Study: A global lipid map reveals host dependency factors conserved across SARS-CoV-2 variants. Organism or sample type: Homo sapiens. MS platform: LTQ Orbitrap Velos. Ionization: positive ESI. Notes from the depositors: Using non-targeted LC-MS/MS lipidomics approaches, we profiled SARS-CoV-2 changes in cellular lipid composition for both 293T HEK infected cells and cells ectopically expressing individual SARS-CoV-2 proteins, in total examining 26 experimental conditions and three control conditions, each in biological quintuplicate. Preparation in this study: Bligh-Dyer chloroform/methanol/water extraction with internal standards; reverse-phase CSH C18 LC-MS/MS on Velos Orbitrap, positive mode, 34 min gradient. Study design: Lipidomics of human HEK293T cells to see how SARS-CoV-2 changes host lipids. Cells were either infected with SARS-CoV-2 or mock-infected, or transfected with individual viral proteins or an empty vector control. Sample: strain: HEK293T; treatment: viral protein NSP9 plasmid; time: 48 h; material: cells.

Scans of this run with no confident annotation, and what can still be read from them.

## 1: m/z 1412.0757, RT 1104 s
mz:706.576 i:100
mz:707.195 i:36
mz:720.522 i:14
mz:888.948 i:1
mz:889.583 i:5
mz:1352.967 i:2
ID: Ion formula probably C76H153N2O16P2+. This ion alone may not settle the call. Some main peaks are unassigned, so the spectrum may be mixed.

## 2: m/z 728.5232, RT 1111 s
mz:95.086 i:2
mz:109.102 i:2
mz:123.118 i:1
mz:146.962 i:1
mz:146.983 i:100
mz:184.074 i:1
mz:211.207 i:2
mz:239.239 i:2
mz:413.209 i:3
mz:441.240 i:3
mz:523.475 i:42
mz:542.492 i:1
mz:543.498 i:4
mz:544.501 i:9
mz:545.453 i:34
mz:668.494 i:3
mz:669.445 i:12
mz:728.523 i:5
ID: C38H76NNaO8P+; most likely C38H76NO8P as [M+Na]+. No structure assigned. Class: Glycerophospholipids. Estimated probability 0.90.
Peak formulas, by exact mass: 146.983: C2H5NaO4P+ | 523.475: C33H63O4+ | 728.523: C38H76NNaO8P+ precursor

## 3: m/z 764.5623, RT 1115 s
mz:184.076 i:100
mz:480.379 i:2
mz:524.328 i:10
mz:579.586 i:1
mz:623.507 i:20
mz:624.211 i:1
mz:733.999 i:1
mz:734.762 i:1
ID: Probably PC O-36:6, C44H78NO7P, as [M+H]+. This scan alone may not settle the call. Estimated probability 0.76.
Peak formulas, by exact mass: 184.076: C12H10NO+ | 524.328: C29H49O6P+• | 623.507: C41H67O4+

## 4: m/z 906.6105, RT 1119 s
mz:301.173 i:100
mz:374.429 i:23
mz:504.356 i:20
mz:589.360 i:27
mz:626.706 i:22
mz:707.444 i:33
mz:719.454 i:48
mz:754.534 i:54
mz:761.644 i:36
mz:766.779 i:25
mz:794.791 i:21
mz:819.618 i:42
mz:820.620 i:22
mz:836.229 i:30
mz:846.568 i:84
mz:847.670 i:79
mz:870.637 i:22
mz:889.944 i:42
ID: Ion formula probably C47H89NO13P+.

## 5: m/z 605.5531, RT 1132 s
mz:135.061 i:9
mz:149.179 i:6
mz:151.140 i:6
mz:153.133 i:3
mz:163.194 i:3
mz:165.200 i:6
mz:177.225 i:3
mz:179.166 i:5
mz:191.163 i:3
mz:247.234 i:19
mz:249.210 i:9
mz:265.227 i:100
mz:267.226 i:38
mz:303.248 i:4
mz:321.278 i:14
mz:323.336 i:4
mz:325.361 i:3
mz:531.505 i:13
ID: Ion formula probably C39H73O4+. This scan alone may not settle the call. Some main peaks are unassigned, so the spectrum may be mixed.

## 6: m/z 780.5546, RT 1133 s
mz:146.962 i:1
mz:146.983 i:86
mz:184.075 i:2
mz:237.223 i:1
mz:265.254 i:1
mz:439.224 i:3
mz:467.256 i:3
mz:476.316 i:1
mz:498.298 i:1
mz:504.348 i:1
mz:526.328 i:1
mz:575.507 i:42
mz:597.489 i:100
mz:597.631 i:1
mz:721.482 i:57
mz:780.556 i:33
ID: C42H80NNaO8P+; most likely C42H80NO8P as [M+Na]+. No structure assigned. Class: Glycerophospholipids. Estimated probability 0.83.
Peak formulas, by exact mass: 146.983: C2H5NaO4P+ | 575.507: C37H67O4+ | 721.482: C39H71NaO8P+ | 780.556: C42H80NNaO8P+ precursor

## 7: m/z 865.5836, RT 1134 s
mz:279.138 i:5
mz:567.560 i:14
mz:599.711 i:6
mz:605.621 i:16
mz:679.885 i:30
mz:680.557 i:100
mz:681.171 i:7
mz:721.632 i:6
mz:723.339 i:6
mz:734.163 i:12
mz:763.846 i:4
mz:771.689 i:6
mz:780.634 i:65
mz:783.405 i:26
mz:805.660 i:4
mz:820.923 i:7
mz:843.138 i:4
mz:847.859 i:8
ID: Ion formula probably C45H86O13P+. This ion alone may not settle the call. Some main peaks are unassigned, so the spectrum may be mixed.

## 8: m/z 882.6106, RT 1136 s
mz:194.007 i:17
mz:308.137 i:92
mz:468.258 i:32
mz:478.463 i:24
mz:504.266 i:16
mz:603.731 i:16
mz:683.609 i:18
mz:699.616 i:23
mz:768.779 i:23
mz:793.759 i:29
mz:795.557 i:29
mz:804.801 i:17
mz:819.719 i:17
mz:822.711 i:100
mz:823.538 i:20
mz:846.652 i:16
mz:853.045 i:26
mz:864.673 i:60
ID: Ion formula probably C45H89NO13P+. This ion alone may not settle the call.

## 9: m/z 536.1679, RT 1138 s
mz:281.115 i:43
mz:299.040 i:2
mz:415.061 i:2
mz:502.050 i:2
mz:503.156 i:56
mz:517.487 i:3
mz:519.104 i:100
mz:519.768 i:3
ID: Reads as siloxane background ion. This scan alone may not settle the call. Estimated probability 0.93.

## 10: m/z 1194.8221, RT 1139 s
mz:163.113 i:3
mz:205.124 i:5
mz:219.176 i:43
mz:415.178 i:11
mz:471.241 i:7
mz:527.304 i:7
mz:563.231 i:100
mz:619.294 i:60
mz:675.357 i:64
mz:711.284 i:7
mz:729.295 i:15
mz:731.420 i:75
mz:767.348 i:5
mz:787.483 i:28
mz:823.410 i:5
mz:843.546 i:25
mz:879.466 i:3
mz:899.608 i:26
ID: Ion formula probably C73H112NO12+. Estimated probability 0.35.
Peak formulas, by exact mass: 205.124: C13H17O2+ | 219.176: C15H23O+ | 415.178: C23H27O7+ | 471.241: C27H35O7+ | 675.357: C40H51O9+ | 729.295: C41H45O12+ | 731.420: C44H59O9+ | 787.483: C48H67O9+ | 843.546: C52H75O9+ | 899.608: C56H83O9+

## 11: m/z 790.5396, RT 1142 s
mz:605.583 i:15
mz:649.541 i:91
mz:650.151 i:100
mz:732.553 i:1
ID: Ion formula probably C43H78NNaO8P+.

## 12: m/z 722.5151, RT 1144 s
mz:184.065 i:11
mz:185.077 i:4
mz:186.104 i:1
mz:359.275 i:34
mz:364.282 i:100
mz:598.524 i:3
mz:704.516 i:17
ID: The ion is C41H73NO7P+. This scan alone may not settle the call.

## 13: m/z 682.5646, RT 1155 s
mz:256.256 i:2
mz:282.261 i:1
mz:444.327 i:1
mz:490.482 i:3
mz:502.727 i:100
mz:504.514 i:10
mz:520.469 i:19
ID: Reads as inorganic or metal-containing ion. Estimated probability 0.80.

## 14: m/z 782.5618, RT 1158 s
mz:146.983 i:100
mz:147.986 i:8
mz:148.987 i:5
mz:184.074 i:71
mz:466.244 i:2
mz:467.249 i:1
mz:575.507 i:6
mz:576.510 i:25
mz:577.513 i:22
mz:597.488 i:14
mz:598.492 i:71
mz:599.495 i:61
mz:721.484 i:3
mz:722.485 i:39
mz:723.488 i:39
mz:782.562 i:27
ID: Probably PC O-34:3;O, C42H80NO8P, as [M+Na]+. What was isolated is the M+2 isotope of that ion. Estimated probability 0.71.

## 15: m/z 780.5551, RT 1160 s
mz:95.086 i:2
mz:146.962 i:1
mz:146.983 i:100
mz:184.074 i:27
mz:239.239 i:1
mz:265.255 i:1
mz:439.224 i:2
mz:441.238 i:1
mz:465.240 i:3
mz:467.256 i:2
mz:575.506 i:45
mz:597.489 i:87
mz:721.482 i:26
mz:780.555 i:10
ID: C42H80NNaO8P+; most likely C42H80NO8P as [M+Na]+. No structure assigned. Class: Glycerophospholipids. Estimated probability 0.83.
Peak formulas, by exact mass: 146.983: C2H5NaO4P+ | 721.482: C39H71NaO8P+ | 780.555: C42H80NNaO8P+ precursor

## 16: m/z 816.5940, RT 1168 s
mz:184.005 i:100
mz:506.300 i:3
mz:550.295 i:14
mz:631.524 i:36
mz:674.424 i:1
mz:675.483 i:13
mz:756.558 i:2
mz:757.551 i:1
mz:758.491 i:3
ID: Ion formula probably C48H83NO7P+. This scan alone may not settle the call. Some main peaks are unassigned, so the spectrum may be mixed.

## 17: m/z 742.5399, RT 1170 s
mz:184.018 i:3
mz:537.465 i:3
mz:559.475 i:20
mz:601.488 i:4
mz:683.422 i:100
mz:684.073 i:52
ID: Ion formula probably C39H78NNaO8P+. This scan alone may not settle the call. Some main peaks are unassigned, so the spectrum may be mixed.

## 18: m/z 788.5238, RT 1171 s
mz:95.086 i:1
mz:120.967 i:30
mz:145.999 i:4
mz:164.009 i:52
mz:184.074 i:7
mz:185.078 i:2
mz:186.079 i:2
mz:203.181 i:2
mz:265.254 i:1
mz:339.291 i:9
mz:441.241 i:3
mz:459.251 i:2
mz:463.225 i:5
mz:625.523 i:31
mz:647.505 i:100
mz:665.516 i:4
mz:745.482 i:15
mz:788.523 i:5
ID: Ion formula probably C43H76NNaO8P+. Class: Glycerophospholipids. Estimated probability 0.84.
Peak formulas, by exact mass: 164.009: C2H8NNaO4P+ | 339.291: C21H39O3+ | 463.225: C23H37NaO6P+ | 625.523: C41H69O4+ | 745.482: C41H71NaO8P+ | 788.523: C43H76NNaO8P+ precursor

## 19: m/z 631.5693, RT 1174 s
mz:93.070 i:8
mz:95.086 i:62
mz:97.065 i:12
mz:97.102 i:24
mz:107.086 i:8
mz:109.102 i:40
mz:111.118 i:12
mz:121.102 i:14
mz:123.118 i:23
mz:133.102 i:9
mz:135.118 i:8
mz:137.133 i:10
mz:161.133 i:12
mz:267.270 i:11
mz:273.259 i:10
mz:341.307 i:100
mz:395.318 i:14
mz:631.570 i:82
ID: C41H75O4+; most likely C41H76O5 as [M+H-H2O]+. No structure assigned. Class: Glycerolipids. Estimated probability 0.91.
Peak formulas, by exact mass: 93.070: C7H9+ | 95.086: C7H11+ | 97.065: C6H9O+ | 97.102: C7H13+ | 107.086: C8H11+ | 109.102: C8H13+ | 111.118: C8H15+ | 121.102: C9H13+ | 123.118: C9H15+ | 133.102: C10H13+ | 135.118: C10H15+ | 137.133: C10H17+ | 161.133: C12H17+ | 267.270: C18H35O+ | 273.259: C20H33+ | 341.307: C21H41O3+ | 395.318: C24H43O4+ | 631.570: C41H75O4+ precursor

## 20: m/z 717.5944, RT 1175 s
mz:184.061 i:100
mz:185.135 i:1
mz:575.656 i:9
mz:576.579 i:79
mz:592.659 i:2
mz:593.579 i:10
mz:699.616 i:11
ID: The ion is C40H82N2O6P+.

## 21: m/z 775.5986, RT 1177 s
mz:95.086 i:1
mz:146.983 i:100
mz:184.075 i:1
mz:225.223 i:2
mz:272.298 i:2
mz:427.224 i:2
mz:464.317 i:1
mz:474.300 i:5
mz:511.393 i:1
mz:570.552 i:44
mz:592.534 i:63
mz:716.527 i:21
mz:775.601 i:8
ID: Ion formula probably C42H84N2O8P+. Class: Glycerophospholipids. This scan alone may not settle the call. Estimated probability 0.89.
Peak formulas, by exact mass: 474.300: C24H45NO6P+ | 592.534: C37H70NO4+ | 716.527: C39H75NO8P+ | 775.601: C42H84N2O8P+ precursor

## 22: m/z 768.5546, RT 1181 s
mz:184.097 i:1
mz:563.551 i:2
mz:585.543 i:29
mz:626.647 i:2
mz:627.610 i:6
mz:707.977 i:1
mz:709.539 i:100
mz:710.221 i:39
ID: Ion formula probably C41H80NNaO8P+. This scan alone may not settle the call.

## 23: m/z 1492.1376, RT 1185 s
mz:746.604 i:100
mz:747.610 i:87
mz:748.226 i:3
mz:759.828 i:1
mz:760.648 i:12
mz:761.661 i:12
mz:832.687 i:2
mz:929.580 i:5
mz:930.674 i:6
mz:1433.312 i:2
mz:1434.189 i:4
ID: Ion formula probably C82H161N2O16P2+. This ion alone may not settle the call. Some main peaks are unassigned, so the spectrum may be mixed.

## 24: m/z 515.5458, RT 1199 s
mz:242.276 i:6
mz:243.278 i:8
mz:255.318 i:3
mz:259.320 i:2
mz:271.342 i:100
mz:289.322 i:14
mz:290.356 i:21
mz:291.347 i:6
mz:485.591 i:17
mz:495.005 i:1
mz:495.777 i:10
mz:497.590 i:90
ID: Reads as inorganic or metal-containing ion. This scan alone may not settle the call. Estimated probability 0.78.

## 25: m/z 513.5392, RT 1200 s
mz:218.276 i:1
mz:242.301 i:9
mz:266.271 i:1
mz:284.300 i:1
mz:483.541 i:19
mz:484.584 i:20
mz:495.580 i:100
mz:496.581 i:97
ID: Reads as inorganic or metal-containing ion. Estimated probability 0.80.
